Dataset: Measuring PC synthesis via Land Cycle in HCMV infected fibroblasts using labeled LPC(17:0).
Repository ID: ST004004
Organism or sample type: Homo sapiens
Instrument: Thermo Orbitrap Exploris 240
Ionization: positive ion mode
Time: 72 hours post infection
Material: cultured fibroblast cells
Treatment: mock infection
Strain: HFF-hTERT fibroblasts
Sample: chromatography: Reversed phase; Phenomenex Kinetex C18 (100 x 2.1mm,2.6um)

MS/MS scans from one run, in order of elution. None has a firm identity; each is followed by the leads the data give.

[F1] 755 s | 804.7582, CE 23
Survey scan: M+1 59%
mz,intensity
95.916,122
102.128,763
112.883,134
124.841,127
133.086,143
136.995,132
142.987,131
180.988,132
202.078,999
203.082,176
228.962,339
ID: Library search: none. No formula scored well.

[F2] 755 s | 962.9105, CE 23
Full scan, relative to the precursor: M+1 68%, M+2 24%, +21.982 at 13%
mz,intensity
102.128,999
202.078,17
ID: Tentative composition C61H120NO6+. Likely class: Glycerolipids. (p = 0.81)

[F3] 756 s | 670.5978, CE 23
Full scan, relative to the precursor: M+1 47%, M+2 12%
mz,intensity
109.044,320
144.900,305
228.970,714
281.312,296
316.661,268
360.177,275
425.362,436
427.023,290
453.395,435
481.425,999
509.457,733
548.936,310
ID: Ion C40H80NO6+, likely [M+NH4]+ of C40H76O6; structure open.

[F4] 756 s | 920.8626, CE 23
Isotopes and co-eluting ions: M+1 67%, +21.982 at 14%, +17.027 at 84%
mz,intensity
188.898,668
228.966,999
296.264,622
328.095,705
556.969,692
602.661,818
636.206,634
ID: Tentative composition C58H114NO6+. Much of the strong signal is not assigned to this ion.

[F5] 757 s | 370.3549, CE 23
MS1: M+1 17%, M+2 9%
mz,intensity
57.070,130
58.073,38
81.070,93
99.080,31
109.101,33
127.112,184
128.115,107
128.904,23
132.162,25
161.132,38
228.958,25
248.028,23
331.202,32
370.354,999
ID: Ion formula C27H45+; adduct and structure open. What was isolated is the M+1 isotope of that ion.

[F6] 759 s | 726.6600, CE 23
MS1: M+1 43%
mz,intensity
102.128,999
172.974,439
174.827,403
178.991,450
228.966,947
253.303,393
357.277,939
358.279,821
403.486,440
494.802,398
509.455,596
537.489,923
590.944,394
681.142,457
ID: Tentative composition C44H88NO6+.

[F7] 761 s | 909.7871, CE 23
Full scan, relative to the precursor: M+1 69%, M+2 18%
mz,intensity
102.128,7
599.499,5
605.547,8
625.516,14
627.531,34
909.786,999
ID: Tentative composition C57H106NaO6+.
Assigned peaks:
909.786 precursor
627.531 C39H72NaO4+
625.516 C39H70NaO4+
605.547 C37H74NaO4+

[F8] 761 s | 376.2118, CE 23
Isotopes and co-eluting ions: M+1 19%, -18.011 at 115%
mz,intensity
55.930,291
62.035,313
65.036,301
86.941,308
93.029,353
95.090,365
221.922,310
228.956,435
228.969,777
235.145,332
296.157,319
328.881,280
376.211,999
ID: Tentative composition C21H30NO5+. This scan alone may not settle the call. Much of the strong signal is not assigned to this ion.

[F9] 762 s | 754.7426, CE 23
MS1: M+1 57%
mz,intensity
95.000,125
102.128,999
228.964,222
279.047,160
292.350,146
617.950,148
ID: Tentative composition C51H96NO2+. (p = 0.74)

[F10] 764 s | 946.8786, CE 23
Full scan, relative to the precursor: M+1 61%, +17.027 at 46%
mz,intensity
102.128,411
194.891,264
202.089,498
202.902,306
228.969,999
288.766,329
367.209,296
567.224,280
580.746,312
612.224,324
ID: Tentative composition C60H116NO6+. Much of the strong signal is not assigned to this ion.

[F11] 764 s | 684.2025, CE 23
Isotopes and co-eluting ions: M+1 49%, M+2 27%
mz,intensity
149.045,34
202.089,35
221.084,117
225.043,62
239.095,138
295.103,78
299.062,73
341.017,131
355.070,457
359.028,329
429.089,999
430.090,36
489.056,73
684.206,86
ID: Reads as siloxane background ion. (p = 0.95)

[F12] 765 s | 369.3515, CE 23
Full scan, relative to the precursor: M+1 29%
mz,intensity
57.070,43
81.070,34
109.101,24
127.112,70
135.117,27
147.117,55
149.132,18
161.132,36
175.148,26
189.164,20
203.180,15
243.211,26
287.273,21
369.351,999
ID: Ion formula C27H45+; adduct and structure open. (p = 1.00).
Assigned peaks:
369.351 precursor
287.273 C21H35+ (loss of C6H10)
243.211 C18H27+
203.180 C15H23+
189.164 C14H21+
175.148 C13H19+
161.132 C12H17+
149.132 C11H17+
147.117 C11H15+
135.117 C10H15+
109.101 C8H13+
81.070 C6H9+
57.070 C4H9+

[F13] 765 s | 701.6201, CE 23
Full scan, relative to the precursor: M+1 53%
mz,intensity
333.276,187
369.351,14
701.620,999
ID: A weak lead: CE 20:1, C47H82O2, [M+Na]+. (p = 0.63).
Assigned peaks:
701.620 precursor
369.351 C27H45+
333.276 C20H38NaO2+

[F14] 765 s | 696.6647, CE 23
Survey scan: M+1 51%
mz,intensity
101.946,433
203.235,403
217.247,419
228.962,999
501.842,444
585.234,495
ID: Tentative composition C47H86NO2+. This ion alone may not settle the call. Much of the strong signal is not assigned to this ion.

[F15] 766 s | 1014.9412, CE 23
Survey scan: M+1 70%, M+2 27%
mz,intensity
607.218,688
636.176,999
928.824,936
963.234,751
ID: Tentative composition C65H124NO6+. Much of the strong signal is not assigned to this ion.
